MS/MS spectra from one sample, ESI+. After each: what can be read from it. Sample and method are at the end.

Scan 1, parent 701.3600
189.032 | 62 C7H10O4P+; 241.063 | 146 C11H14O4P+; 245.095 | 241 C11H18O4P+; 301.157 | 34; 371.200 | 34; 401.210 | 999 C20H34O6P+; 701.360 | 57 C35H59O10P2+ (precursor)
Assignment: Best ion formula, uncertain: C35H59O10P2+. Confidence 0.75. RT = 8.4 min

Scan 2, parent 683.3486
181.027 | 209 C5H10O5P+; 227.048 | 39; 231.079 | 31; 259.110 | 78 C12H20O4P+; 283.110 | 124 C14H20O4P+; 313.121 | 296 C15H22O5P+; 369.184 | 999; 487.130 | 37; 543.193 | 353 C25H37O9P2+ loss of C10H20; 571.224 | 327 C27H41O9P2+ loss of C8H16
599.256 | 310 C29H45O9P2+ loss of C6H12; 627.286 | 659 C31H49O9P2+ loss of C4H8; 655.319 | 78 C33H53O9P2+ loss of C2H4; 683.349 | 319 C35H57O9P2+ (precursor)
Assignment: Best ion formula, uncertain: C35H57O9P2+. This ion alone may not settle the call. Confidence 0.70. RT = 8.5 min

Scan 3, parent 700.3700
120.010 | 51; 138.821 | 58; 139.120 | 67; 184.075 | 73 C12H10NO+; 189.032 | 77; 241.062 | 261; 245.094 | 390; 256.152 | 58; 298.279 | 72; 358.429 | 59
375.010 | 75; 389.721 | 63; 401.209 | 999 C22H29N2O5+; 434.194 | 56 C21H28N3O7+; 517.687 | 72; 548.096 | 67
Assignment: Best ion formula, uncertain: C39H50N5O7+. This scan alone may not settle the call. Confidence 0.79. RT = 8.5 min

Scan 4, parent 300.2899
95.086 | 117 C7H11+; 97.101 | 37; 109.101 | 87 C8H13+ loss of C10H25NO2; 123.117 | 51 C9H15+ loss of C9H23NO2; 137.133 | 31; 239.237 | 96 C16H31O+ loss of C2H7NO; 282.280 | 276 C18H36NO+ loss of H2O; 283.264 | 952 C18H35O2+ loss of NH3; 300.290 | 999 C18H38NO2+ (precursor)
Assignment: Likely Palmitoylethanolamide, CCCCCCCCCCCCCCCC(=O)NCCO or a close isomer (C18H37NO2, [M+H]+). Likely class: Organonitrogen compounds. Confidence 0.74. RT = 8.7 min.
Candidates for C18H37NO2 [M+H]+, with the chance of each: Palmitoylethanolamide, CCCCCCCCCCCCCCCC(=O)NCCO 0.74; 2-aminoethyl hexadecanoate, CCCCCCCCCCCCCCCC(=O)OCCN 0.04; something else 0.22

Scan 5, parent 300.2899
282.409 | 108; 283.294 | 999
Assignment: Composition C18H38NO2+; not identified further. Some main peaks are unassigned, so the spectrum may be mixed. RT = 8.7 min

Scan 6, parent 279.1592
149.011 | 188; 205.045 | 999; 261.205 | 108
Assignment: Composition C16H23O4+; not identified further. This scan alone may not settle the call. Some main peaks are unassigned, so the spectrum may be mixed. RT = 8.9 min

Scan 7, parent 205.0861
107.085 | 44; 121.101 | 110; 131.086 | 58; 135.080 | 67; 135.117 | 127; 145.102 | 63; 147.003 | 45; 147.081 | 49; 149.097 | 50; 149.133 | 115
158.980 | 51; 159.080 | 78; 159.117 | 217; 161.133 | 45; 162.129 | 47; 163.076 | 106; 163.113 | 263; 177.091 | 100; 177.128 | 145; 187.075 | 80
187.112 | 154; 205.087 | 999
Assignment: Best ion formula, uncertain: C12H13O3+. This scan alone may not settle the call. RT = 8.9 min

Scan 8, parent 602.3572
166.023 | 218 C4H5N3NaO3+; 219.175 | 147 C15H23O+ from *Cc1cc(C(C)(C)C)c(O)c(C(C)(C)C)c1; 241.157 | 23 C15H22NaO+; 384.190 | 202 C19H27N3NaO4+; 602.358 | 999 C34H49N3NaO5+ (precursor)
Assignment: [M+Na]+ of C34H49N3O5, probably Cn1c(=O)n(Cc2cc(C(C)(C)C)c(O)c(C(C)(C)C)c2)c(=O)n(Cc2cc(C(C)(C)C)c(O)c(C(C)(C)C)c2)c1=O. Likely class: Benzene and substituted derivatives. Confidence 0.77. RT = 9.1 min.
Candidates for C34H49N3O5 [M+Na]+, with the chance of each: Cn1c(=O)n(Cc2cc(C(C)(C)C)c(O)c(C(C)(C)C)c2)c(=O)n(Cc2cc(C(C)(C)C)c(O)c(C(C)(C)C)c2)c1=O 0.77; something else 0.23

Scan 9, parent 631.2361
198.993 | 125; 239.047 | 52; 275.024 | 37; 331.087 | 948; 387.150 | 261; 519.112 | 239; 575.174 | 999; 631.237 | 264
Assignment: Precursor loses C4H8 to 575.174. Ranked ion formulas (unconfirmed): C36H41O6P2+, score 0.13. RT = 9.3 min

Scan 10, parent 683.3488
181.026 | 187 C5H10O5P+; 227.047 | 33; 231.079 | 33; 259.110 | 70 C12H20O4P+; 283.110 | 119 C14H20O4P+; 313.121 | 286 C15H22O5P+; 369.184 | 999 C19H30O5P+; 487.129 | 33; 543.192 | 358 C25H37O9P2+ loss of C10H20; 571.223 | 353 C27H41O9P2+ loss of C8H16
599.255 | 336 C29H45O9P2+ loss of C6H12; 627.285 | 751 C31H49O9P2+ loss of C4H8; 655.317 | 90 C33H53O9P2+ loss of C2H4; 683.349 | 399 C35H57O9P2+ (precursor)
Assignment: Best ion formula, uncertain: C35H57O9P2+. This ion alone may not settle the call. Confidence 0.61. RT = 9.3 min

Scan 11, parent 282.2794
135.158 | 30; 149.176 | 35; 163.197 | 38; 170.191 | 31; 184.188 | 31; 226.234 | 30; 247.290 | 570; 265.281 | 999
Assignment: Composition C18H36NO+; not identified further. This scan alone may not settle the call. Some main peaks are unassigned, so the spectrum may be mixed. RT = 9.5 min

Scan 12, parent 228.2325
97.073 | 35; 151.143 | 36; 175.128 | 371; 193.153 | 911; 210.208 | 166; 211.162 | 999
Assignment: Composition C14H30NO+; not identified further. This scan alone may not settle the call. Some main peaks are unassigned, so the spectrum may be mixed. RT = 9.6 min

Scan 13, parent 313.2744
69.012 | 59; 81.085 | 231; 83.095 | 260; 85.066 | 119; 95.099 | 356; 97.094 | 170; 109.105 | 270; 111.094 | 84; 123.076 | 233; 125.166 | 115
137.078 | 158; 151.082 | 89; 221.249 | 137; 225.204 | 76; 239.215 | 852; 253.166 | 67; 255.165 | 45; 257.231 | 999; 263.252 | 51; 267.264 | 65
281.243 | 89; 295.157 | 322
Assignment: Best ion formula, uncertain: C19H37O3+. This scan alone may not settle the call. RT = 9.6 min

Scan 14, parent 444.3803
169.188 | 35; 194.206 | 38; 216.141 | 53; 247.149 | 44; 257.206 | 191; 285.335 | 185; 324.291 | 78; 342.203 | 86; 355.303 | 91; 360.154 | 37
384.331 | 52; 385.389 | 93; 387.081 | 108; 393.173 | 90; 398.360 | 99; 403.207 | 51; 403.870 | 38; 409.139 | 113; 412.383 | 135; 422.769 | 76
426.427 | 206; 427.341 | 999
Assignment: Best ion formula, uncertain: C24H50N3O4+. This scan alone may not settle the call. RT = 9.6 min

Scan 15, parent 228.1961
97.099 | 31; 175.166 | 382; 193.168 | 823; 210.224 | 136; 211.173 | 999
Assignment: Composition C13H26NO2+; not identified further. This scan alone may not settle the call. Some main peaks are unassigned, so the spectrum may be mixed. RT = 9.7 min

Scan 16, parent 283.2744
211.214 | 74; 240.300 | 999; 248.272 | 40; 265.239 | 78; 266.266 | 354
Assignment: Best ion formula, uncertain: C17H35N2O+. This scan alone may not settle the call. Some main peaks are unassigned, so the spectrum may be mixed. RT = 9.7 min

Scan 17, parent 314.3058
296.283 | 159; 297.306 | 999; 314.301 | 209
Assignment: Composition C19H40NO2+; not identified further. This scan alone may not settle the call. Some main peaks are unassigned, so the spectrum may be mixed. RT = 9.8 min

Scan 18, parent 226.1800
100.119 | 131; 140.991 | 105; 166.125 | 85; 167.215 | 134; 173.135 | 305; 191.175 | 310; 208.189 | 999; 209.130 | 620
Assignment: Composition C13H24NO2+; not identified further. This scan alone may not settle the call. Some main peaks are unassigned, so the spectrum may be mixed. RT = 9.8 min

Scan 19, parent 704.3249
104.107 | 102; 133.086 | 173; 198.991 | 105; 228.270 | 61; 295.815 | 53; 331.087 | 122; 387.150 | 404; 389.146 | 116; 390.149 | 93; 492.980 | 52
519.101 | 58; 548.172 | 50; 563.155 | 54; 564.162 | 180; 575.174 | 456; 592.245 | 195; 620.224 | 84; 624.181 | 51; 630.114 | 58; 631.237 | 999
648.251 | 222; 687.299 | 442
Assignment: Precursor loses NH3 to 687.299. Fragments with one fitting formula: 133.086 C6H13O3+, 104.107 C5H14NO+. Commonly read as 133.086 (polyethylene glycol unit), though other structures fit. RT = 9.8 min

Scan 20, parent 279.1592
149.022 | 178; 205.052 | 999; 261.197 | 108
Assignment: Composition C16H23O4+; not identified further. This scan alone may not settle the call. Some main peaks are unassigned, so the spectrum may be mixed. RT = 10.0 min

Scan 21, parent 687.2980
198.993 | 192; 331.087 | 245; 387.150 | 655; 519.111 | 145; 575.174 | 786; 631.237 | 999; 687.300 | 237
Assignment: Precursor loses C4H8 to 631.237. Ranked ion formulas (unconfirmed): C27H53NaO16P+, score 0.10. RT = 10.0 min

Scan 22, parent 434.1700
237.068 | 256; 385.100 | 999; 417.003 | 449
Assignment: Best ion formula, uncertain: C22H26F2N3O2S+. This scan alone may not settle the call. Some main peaks are unassigned, so the spectrum may be mixed. RT = 10.1 min

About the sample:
Organism or sample type: Homo sapiens
Instrument: LTQ Velos ETD
Sample metadata: method: LC-MS/MS lipidomics, positive mode; material: cerebrospinal fluid; clinical group: reference population, no known metabolic disease
Project: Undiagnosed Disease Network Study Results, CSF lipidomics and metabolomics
